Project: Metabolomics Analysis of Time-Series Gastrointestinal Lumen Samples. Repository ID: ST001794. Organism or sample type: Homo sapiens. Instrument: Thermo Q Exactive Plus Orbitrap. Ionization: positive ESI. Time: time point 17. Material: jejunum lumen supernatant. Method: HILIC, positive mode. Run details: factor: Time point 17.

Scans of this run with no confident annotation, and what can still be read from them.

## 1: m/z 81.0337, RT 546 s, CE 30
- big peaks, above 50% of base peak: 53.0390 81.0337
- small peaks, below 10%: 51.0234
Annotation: Composition C5H5O+; not identified further. Estimated probability 1.00.
Peak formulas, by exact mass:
51.0234 C4H3+
53.0390 C4H5+
81.0337 C5H5O+ (precursor)

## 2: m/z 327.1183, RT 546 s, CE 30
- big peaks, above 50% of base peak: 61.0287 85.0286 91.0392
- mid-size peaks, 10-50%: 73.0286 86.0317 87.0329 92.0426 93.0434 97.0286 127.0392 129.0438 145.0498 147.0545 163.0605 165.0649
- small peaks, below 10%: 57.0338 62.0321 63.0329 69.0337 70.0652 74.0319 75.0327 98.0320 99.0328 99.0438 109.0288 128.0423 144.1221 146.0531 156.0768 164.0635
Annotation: Losses from the precursor: C6H10O5 to 165.0649, C6H12O6 to 147.0545. Fragments with one fitting formula: 163.0605 C6H11O5+, 156.0768 C6H10N3O2+, 145.0498 C6H9O4+, 127.0392 C6H7O3+, 97.0286 C5H5O2+, 91.0392 C3H7O3+, 85.0286 C4H5O2+, 73.0286 C3H5O2+, 61.0287 C2H5O2+. Possible markers: 163.0605 (hexose oxonium). Formula candidates: C8H20N6O6P+ (67% of fragment height).

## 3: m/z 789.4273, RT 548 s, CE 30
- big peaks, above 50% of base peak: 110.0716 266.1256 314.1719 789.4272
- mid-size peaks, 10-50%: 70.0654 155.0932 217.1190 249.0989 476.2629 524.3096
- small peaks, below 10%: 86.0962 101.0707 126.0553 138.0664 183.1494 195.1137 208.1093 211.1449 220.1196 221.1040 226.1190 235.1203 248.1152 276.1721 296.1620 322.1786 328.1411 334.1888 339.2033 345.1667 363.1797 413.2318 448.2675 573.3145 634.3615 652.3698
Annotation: Ion formula probably C36H57N10O10+. Estimated probability 0.68.
Ranked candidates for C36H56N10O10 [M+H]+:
CC(C)CC(NC(=O)C1CCCN1C(=O)C(CCC(N)=O)NC(=O)C(N)Cc1cnc[nH]1)C(=O)N1CCCC1C(=O)N1CCCC1C(=O)NC(C(=O)O)C(C)O (in silico) 0.08
CCC(C)C(NC(=O)C1CCCN1C(=O)C(CCC(N)=O)NC(=O)C(N)Cc1cnc[nH]1)C(=O)N1CCCC1C(=O)N1CCCC1C(=O)NC(C(=O)O)C(C)O (in silico) 0.03
none of these 0.89
Peak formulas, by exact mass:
70.0654 C4H8N+
110.0716 C5H8N3+
155.0932 C6H11N4O+
195.1137 C10H15N2O2+
211.1449 C11H19N2O2+
217.1190 C9H17N2O4+
221.1040 C10H13N4O2+
248.1152 C11H14N5O2+
249.0989 C11H13N4O3+
266.1256 C11H16N5O3+
314.1719 C14H24N3O5+
322.1786 C17H20N7+
339.2033 C16H27N4O4+
476.2629 C22H34N7O5+
789.4272 C36H57N10O10+ (precursor)

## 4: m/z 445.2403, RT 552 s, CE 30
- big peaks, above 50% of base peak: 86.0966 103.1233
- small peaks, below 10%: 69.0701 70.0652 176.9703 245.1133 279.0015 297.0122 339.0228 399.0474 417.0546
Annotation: Fragments with one fitting formula: 103.1233 C5H15N2+, 86.0966 C5H12N+. Possible markers: 86.0966 (leucine or isoleucine immonium). Formula candidates: C30H29N4+ (69% of fragment height).

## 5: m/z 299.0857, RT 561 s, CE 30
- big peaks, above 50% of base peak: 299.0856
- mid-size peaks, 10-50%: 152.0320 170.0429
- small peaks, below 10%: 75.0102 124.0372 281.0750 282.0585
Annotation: Tentatively .gamma.-Glutamyl-L-glutamic Acid, NC(CCC(=O)NC(CCC(=O)O)C(=O)O)C(=O)O (C10H16N2O7, [M+Na]+). Estimated probability 0.68.
Ranked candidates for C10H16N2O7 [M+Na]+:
.gamma.-Glutamyl-L-glutamic Acid, NC(CCC(=O)NC(CCC(=O)O)C(=O)O)C(=O)O 0.68
Glu-glu, NC(CCC(=O)O)C(=O)NC(CCC(=O)O)C(=O)O 0.23
none of these 0.09
Peak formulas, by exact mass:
124.0372 C4H7NNaO2+
152.0320 C5H7NNaO3+
170.0429 C5H9NNaO4+
281.0750 C10H14N2NaO6+
282.0585 C10H13NNaO7+
299.0856 C10H16N2NaO7+ (precursor)

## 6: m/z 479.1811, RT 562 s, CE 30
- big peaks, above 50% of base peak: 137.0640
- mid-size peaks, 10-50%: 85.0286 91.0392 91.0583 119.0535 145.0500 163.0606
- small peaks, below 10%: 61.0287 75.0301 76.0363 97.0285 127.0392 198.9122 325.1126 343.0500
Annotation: Fragments with one fitting formula: 163.0606 C6H11O5+, 145.0500 C6H9O4+, 127.0392 C6H7O3+, 91.0392 C3H7O3+, 85.0286 C4H5O2+. Possible markers: 163.0606 (hexose oxonium).

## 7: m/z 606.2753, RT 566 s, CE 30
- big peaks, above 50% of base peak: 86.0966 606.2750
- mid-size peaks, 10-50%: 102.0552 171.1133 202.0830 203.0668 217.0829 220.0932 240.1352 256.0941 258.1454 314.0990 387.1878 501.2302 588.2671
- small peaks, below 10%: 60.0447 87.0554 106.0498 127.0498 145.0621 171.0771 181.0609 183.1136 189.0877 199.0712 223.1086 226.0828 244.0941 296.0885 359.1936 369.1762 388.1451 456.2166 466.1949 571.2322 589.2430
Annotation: Fragments with one fitting formula: 171.1133 C8H15N2O2+, 171.0771 C7H11N2O3+, 106.0498 C3H8NO3+, 102.0552 C4H8NO2+, 87.0554 C3H7N2O+, 86.0966 C5H12N+, 60.0447 C2H6NO+. Possible markers: 86.0966 (leucine or isoleucine immonium).

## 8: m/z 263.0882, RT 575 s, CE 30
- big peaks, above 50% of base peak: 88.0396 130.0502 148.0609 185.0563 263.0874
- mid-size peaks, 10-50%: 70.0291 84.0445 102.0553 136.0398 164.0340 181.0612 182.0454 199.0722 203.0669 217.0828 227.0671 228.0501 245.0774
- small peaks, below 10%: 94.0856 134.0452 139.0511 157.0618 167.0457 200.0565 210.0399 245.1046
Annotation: Ion C9H15N2O7+, likely [M+H]+ of C9H14N2O7; structure open. Class: Carboxylic acids and derivatives. Estimated probability 1.00.
Ranked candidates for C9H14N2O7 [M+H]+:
Asp-Glu, NC(CC(=O)O)C(=O)NC(CCC(=O)O)C(=O)O 0.30
none of these 0.70
Peak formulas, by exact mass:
70.0291 C3H4NO+
84.0445 C4H6NO+
88.0396 C3H6NO2+
102.0553 C4H8NO2+
130.0502 C5H8NO3+
134.0452 C4H8NO4+
136.0398 C7H6NO2+
148.0609 C5H10NO4+
164.0340 C8H6NO3+
181.0612 C8H9N2O3+
182.0454 C8H8NO4+
185.0563 C7H9N2O4+
199.0722 C8H11N2O4+
203.0669 C7H11N2O5+
217.0828 C8H13N2O5+
227.0671 C9H11N2O5+
228.0501 C9H10NO6+
245.0774 C9H13N2O6+
263.0874 C9H15N2O7+ (precursor)

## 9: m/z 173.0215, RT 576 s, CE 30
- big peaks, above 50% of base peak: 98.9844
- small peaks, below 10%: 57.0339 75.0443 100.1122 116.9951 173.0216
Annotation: Tentatively Glycerol 3-phosphate, O=P(O)(O)OCC(O)CO (C3H9O6P, [M+H]+). Estimated probability 0.52.
Ranked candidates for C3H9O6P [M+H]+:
Glycerol 3-phosphate, O=P(O)(O)OCC(O)CO 0.52
Glycerol 2-phosphate, O=P(O)(O)OC(CO)CO 0.13
none of these 0.35
Peak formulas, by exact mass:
98.9844 H4O4P+
173.0216 C3H10O6P+ (precursor)

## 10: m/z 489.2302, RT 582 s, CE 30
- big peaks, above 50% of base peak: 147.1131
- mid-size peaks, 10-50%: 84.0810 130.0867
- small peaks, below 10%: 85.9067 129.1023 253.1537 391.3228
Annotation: Formula candidates: C18H37N2O13+ (85% of fragment height). If C18H37N2O13+: fragment formulas: 147.1131 C6H15N2O2+, 130.0867 C6H12NO2+, 84.0810 C5H10N+.

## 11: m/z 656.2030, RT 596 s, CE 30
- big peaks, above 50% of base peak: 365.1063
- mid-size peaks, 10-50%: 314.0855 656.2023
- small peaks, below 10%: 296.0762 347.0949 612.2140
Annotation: [M+Na]+ of C23H39NO19; probably Glycan 3'-Sialyllactose, CC(=O)NC1C(O)CC(OC2C(O)C(CO)OC(OC3C(CO)OC(O)C(O)C3O)C2O)(C(=O)O)OC1C(O)C(O)CO or a near isomer. Estimated probability 0.82.
Ranked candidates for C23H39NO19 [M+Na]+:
Glycan 3'-Sialyllactose, CC(=O)NC1C(O)CC(OC2C(O)C(CO)OC(OC3C(CO)OC(O)C(O)C3O)C2O)(C(=O)O)OC1C(O)C(O)CO 0.14
CC(=O)NC1C(O)CC(OCC2OC(O)C(O)C(O)C2OC2OC(CO)C(O)C(O)C2O)(C(=O)O)OC1C(O)C(O)CO 0.08
CC(=O)NC1C(O)CC(OC2C(O)C(CO)OC(OCC3OC(O)C(O)C(O)C3O)C2O)(C(=O)O)OC1C(O)C(O)CO 0.08
Glycan 6'-Sialyllactose, CC(=O)NC1C(O)CC(OCC2OC(OC3C(CO)OC(O)C(O)C3O)C(O)C(O)C2O)(C(=O)O)OC1C(O)C(O)CO 0.07
CC(=O)NC1C(O)CC(OC2C(O)C(CO)OC(OC3C(CO)OC(O)(CO)C3O)C2O)(C(=O)O)OC1C(O)C(O)CO 0.05
none of these 0.58
Peak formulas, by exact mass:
314.0855 C11H17NNaO8+
365.1063 C12H22NaO11+
656.2023 C23H39NNaO19+ (precursor)

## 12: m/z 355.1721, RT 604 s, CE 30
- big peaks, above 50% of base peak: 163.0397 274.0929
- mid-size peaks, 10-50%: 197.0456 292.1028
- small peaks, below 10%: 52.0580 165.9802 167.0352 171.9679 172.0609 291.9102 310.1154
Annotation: Ion formula probably C13H27N2O9+. Estimated probability 0.56.
Peak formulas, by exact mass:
163.0397 C9H7O3+
167.0352 C8H7O4+
172.0609 C7H10NO4+
274.0929 C11H16NO7+
292.1028 C11H18NO8+

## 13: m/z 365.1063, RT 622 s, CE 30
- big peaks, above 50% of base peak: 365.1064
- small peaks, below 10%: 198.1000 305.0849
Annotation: Ion C12H22NaO11+, likely [M+Na]+ of C12H22O11; structure open. A better scan would help confirm this. Estimated probability 0.89.
Ranked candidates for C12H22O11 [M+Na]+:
Melibiose, O=CC(O)C(O)C(O)C(O)COC1OC(CO)C(O)C(O)C1O 0.43
none of these 0.57
Peak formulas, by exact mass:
305.0849 C10H18NaO9+
365.1064 C12H22NaO11+ (precursor)
